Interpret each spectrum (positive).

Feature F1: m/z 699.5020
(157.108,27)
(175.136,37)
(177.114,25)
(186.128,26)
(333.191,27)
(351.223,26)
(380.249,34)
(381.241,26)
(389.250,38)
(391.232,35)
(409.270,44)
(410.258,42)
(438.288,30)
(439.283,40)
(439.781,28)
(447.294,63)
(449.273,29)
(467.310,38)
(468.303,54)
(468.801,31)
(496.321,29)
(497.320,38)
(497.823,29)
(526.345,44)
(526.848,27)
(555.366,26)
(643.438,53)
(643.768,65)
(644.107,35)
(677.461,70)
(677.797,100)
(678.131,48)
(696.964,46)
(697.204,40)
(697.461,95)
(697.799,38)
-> Precursor loses C4H8 to 643.438. Formula: undetermined. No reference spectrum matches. It comes off at 631 s.

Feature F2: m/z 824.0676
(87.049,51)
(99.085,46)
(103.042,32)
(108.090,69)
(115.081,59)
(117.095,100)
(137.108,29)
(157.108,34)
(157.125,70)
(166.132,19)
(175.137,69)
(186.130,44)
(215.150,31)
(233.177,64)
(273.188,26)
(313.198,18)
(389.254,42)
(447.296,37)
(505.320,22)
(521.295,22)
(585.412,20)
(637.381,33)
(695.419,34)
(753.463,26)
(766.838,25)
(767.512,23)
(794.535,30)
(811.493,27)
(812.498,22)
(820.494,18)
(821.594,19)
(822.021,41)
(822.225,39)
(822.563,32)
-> Small ions: 157.125 C9H17O2+, 137.108 C8H13N2+. Formula: undetermined. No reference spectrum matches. It comes off at 535 s.

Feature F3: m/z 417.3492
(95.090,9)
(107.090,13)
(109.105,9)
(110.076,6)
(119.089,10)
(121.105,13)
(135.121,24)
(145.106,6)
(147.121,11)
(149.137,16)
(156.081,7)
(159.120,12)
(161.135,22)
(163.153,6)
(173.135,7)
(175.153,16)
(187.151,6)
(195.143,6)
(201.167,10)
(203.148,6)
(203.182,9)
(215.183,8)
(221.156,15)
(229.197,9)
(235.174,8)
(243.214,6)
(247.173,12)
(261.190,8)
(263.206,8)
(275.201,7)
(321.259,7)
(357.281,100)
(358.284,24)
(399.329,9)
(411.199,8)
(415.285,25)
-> Formula candidates: C26H45N2O2+, score 0.17. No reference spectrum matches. It comes off at 369 s.

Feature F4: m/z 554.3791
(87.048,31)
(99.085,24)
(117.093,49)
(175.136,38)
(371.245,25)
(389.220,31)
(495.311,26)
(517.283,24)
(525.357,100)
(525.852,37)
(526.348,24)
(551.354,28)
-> Precursor loses C2H4 to 526.348. Small ions: 117.093 C6H13O2+. Formula: undetermined. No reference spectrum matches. It comes off at 459 s.

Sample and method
Organism: Mus musculus
Instrument: impact
Preparation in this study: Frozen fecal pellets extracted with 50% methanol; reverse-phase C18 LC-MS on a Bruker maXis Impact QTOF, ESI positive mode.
Material: feces
Time: day 35 post-infection
Health: healthy
Extract: 50% methanol
Infection phase: post
Treatment: uninfected control
Method: LC-MS C18 positive ESI, maXis Impact
Latitude and longitude as deposited: 32.84 N, 117.26 W
